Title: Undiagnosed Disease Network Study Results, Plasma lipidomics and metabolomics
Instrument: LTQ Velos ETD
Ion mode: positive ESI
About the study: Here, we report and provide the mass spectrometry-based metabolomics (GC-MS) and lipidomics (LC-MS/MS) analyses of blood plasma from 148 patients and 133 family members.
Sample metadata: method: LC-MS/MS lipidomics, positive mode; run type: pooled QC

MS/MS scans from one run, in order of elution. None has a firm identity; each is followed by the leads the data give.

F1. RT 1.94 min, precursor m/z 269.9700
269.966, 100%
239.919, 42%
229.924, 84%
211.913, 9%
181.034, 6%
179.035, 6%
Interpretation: Likely inorganic or metal-containing ion. (p = 0.80)

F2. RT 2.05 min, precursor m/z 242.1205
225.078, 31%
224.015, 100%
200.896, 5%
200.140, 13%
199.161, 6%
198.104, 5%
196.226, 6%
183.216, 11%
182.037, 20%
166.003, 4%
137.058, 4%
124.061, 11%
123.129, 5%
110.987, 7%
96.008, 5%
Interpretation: Tentative composition C12H20NO2S+. A better scan would help confirm this. Some main peaks are unassigned, so the spectrum may be mixed.

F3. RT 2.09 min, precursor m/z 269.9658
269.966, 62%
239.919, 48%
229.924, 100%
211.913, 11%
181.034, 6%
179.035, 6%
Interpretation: Likely inorganic or metal-containing ion. (p = 0.80)

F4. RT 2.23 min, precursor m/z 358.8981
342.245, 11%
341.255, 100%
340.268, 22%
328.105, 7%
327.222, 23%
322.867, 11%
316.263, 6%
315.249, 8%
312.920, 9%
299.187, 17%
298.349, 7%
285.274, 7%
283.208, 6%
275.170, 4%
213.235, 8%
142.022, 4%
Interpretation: Likely inorganic or metal-containing ion. A better scan would help confirm this. (p = 0.78)

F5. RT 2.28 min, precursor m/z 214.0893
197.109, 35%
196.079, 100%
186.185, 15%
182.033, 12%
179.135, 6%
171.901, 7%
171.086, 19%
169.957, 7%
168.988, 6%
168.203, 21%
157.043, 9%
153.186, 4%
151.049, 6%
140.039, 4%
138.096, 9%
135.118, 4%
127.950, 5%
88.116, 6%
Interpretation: C10H16NO2S+; most likely C10H15NO2S as [M+H]+. No structure assigned. Some main peaks are unassigned, so the spectrum may be mixed.

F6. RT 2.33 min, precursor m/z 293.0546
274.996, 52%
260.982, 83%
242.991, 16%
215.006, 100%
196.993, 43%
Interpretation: Likely inorganic or metal-containing ion. A better scan would help confirm this. (p = 0.78)

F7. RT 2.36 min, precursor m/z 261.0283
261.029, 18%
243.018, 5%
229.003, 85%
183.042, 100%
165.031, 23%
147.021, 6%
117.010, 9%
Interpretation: Likely metal adduct ion. (p = 0.72)

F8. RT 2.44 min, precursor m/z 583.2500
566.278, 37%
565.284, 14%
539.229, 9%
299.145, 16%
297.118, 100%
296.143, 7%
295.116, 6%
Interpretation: Tentative composition C30H40NaO10+. A better scan would help confirm this. (p = 0.79).
Peak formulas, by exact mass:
  295.116 C15H19O6+
  297.118 C11H21O9+
  299.145 C13H24NaO6+

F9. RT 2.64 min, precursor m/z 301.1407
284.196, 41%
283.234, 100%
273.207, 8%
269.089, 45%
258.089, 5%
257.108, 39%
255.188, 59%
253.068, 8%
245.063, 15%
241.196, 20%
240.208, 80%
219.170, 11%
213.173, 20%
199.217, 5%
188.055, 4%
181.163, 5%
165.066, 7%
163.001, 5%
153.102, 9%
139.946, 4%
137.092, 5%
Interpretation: Tentative composition C16H22NaO4+. Another ion of the same compound would help confirm this. Some main peaks are unassigned, so the spectrum may be mixed.

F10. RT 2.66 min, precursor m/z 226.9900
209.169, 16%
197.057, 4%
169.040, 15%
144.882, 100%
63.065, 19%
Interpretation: Likely inorganic or metal-containing ion. A better scan would help confirm this. (p = 0.78)

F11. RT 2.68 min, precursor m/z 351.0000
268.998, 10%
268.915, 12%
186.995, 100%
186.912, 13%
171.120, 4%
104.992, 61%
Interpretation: Likely salt cluster ion: C8H12O8Na5+. (p = 0.97)

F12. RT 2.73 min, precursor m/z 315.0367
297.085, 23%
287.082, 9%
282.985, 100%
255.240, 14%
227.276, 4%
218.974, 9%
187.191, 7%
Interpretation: Likely inorganic or metal-containing ion. (p = 0.80)

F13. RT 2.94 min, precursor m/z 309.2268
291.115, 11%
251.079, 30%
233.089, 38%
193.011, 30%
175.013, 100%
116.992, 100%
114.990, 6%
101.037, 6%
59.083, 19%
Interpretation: Ion formula C15H33O6+; adduct and structure open. A better scan would help confirm this. Some main peaks are unassigned, so the spectrum may be mixed.

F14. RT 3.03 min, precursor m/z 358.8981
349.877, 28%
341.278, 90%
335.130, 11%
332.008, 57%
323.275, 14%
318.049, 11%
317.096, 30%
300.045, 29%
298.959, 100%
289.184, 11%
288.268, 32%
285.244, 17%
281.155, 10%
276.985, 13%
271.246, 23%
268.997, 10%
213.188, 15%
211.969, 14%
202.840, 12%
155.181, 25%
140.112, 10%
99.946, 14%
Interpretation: Likely inorganic or metal-containing ion. A better scan would help confirm this. (p = 0.78)

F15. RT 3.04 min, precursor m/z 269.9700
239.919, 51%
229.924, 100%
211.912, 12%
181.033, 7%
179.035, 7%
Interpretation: Likely inorganic or metal-containing ion. (p = 0.80)
